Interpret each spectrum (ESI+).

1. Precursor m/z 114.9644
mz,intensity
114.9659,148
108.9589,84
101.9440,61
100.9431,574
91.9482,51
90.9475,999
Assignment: Likely inorganic or metal-containing ion. (p = 0.80). Retention time: 2.5 min.

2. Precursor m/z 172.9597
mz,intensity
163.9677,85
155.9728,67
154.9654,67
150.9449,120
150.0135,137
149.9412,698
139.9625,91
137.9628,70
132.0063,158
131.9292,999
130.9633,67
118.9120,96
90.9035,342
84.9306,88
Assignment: Likely inorganic or metal-containing ion. (p = 0.80). Retention time: 2.5 min.

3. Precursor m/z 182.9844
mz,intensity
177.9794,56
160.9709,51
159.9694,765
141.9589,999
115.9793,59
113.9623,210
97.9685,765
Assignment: Likely inorganic or metal-containing ion. (p = 0.80). Retention time: 2.8 min.

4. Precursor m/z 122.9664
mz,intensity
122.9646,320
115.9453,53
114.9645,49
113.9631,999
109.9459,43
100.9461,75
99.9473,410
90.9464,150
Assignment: Likely inorganic or metal-containing ion. (p = 0.80). Retention time: 3.2 min.

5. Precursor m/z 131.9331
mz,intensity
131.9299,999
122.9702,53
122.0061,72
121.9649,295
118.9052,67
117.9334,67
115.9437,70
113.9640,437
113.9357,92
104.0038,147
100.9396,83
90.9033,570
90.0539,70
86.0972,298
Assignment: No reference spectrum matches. Formula: undetermined. Retention time: 3.4 min.

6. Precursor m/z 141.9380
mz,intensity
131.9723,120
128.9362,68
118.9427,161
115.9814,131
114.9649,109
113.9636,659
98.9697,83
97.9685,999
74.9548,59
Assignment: Likely inorganic or metal-containing ion. (p = 0.80). Retention time: 3.4 min.

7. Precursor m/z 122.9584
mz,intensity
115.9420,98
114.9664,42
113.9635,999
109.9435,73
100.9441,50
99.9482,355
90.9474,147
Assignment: Likely inorganic or metal-containing ion. (p = 0.80). Retention time: 3.5 min.

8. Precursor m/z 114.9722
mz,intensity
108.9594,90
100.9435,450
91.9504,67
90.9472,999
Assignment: Likely inorganic or metal-containing ion. (p = 0.80). Retention time: 3.8 min.

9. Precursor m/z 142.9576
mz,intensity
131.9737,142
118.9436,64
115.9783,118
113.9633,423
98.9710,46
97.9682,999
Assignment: Likely inorganic or metal-containing ion. (p = 0.80). Retention time: 3.8 min.

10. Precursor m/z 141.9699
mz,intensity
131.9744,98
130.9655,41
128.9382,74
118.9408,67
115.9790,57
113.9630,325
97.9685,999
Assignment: Likely inorganic or metal-containing ion. (p = 0.80). Retention time: 3.9 min.

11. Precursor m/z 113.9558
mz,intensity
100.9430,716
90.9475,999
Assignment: Likely inorganic or metal-containing ion. (p = 0.80). Retention time: 4.2 min.

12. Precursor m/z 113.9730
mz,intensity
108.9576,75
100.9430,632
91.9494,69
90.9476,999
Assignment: Likely inorganic or metal-containing ion. (p = 0.80). Retention time: 4.3 min.

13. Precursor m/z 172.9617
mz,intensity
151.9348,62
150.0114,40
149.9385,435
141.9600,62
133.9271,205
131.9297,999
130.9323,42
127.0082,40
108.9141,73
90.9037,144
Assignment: Likely inorganic or metal-containing ion. (p = 0.80). Retention time: 4.5 min.

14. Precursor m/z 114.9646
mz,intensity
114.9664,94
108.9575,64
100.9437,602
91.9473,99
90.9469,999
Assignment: Likely inorganic or metal-containing ion. (p = 0.80). Retention time: 4.6 min.

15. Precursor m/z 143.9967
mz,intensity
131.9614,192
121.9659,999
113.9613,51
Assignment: Likely inorganic or metal-containing ion. (p = 0.80). Retention time: 4.6 min.

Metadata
MS platform: maXis
Study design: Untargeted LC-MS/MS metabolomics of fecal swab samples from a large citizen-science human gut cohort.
Run type: blank
Title: AmericanGut3K dataset
